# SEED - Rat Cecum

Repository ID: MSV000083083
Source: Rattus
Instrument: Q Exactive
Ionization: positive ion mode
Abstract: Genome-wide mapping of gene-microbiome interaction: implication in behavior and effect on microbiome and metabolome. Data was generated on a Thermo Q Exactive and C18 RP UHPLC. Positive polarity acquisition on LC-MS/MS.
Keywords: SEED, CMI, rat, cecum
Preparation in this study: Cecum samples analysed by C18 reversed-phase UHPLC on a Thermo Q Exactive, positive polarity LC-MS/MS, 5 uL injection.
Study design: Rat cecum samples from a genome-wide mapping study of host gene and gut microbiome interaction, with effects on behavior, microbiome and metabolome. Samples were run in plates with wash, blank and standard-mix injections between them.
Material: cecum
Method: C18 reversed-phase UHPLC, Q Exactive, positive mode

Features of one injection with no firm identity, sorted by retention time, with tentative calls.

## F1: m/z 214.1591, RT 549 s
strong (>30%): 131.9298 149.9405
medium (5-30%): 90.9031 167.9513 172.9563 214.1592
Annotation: Likely inorganic or metal-containing ion. Estimated probability 0.80.

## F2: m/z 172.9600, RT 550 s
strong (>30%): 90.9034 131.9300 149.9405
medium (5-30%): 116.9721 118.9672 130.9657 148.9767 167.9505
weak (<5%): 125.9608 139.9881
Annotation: Likely inorganic or metal-containing ion. Estimated probability 0.80.

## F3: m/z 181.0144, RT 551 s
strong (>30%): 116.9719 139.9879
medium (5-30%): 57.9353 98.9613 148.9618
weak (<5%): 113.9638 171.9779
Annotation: Likely inorganic or metal-containing ion. Estimated probability 0.80.

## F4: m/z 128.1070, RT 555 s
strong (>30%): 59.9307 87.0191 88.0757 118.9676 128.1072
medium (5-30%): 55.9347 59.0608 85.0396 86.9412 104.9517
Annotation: Ion formula probably C7H14NO+.

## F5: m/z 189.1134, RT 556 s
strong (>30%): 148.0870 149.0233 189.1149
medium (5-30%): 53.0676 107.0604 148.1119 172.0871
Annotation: Composition C10H13N4+; not identified further.

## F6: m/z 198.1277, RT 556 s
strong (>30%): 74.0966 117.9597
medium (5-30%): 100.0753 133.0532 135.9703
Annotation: Ion formula probably C14H16N+. Some main peaks are unassigned, so the spectrum may be mixed.

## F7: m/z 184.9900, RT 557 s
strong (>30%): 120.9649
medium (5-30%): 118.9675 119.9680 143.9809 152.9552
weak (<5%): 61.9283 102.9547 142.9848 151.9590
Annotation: Likely inorganic or metal-containing ion. Estimated probability 0.80.

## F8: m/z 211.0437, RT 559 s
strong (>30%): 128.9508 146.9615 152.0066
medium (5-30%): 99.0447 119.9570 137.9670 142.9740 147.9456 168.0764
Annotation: Likely inorganic or metal-containing ion. Estimated probability 0.80.

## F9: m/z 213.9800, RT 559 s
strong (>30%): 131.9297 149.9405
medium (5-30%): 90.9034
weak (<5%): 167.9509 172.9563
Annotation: Likely inorganic or metal-containing ion. Estimated probability 0.80.

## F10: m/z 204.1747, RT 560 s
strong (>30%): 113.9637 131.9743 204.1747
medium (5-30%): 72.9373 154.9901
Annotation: Ion formula probably C14H22N+. This scan alone may not settle the call. Some main peaks are unassigned, so the spectrum may be mixed.

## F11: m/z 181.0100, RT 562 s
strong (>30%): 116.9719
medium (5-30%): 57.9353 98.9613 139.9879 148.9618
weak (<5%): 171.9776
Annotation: Likely inorganic or metal-containing ion. Estimated probability 0.80.

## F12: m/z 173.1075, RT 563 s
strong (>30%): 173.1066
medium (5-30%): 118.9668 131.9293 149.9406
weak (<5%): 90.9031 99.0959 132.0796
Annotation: Likely inorganic or metal-containing ion. Estimated probability 0.80.

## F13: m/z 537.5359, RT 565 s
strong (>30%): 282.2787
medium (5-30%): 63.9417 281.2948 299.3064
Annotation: [M+H]+ of C34H68N2O2; probably N-[2-(hexadecanoylamino)ethyl]hexadecanamide, CCCCCCCCCCCCCCCC(=O)NCCNC(=O)CCCCCCCCCCCCCCC or a near isomer. Estimated probability 0.73.
Possible structures for C34H68N2O2 [M+H]+ (probability): 0.73 N-[2-(hexadecanoylamino)ethyl]hexadecanamide, CCCCCCCCCCCCCCCC(=O)NCCNC(=O)CCCCCCCCCCCCCCC | 0.04 2-hexyl-N-[2-(2-hexyldecanoylamino)ethyl]decanamide, CCCCCCCCC(CCCCCC)C(=O)NCCNC(=O)C(CCCCCC)CCCCCCCC | 0.23 other
Annotated peaks: 299.3064 = C18H39N2O+ | 282.2787 = C18H36NO+ | 281.2948 = C18H37N2+

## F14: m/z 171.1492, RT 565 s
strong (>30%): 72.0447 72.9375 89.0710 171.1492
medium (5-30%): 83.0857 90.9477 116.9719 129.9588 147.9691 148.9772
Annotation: C9H19N2O+; most likely C9H18N2O as [M+H]+. No structure assigned. This scan alone may not settle the call. Estimated probability 0.89.
Possible structures for C9H18N2O [M+H]+ (probability): 0.21 3-Cyclohexyl-1,1-dimethylurea, CN(C)C(=O)NC1CCCCC1 | 0.79 other
Annotated peaks: 171.1492 = precursor | 89.0710 = C3H9N2O+ loss of C6H10 | 83.0857 = C6H11+ loss of C3H8N2O | 72.0447 = C3H6NO+ loss of C6H13N

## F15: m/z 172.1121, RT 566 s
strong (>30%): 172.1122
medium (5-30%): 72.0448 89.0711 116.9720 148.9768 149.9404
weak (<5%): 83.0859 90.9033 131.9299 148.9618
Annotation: Ion formula probably C12H14N+. This ion alone may not settle the call.
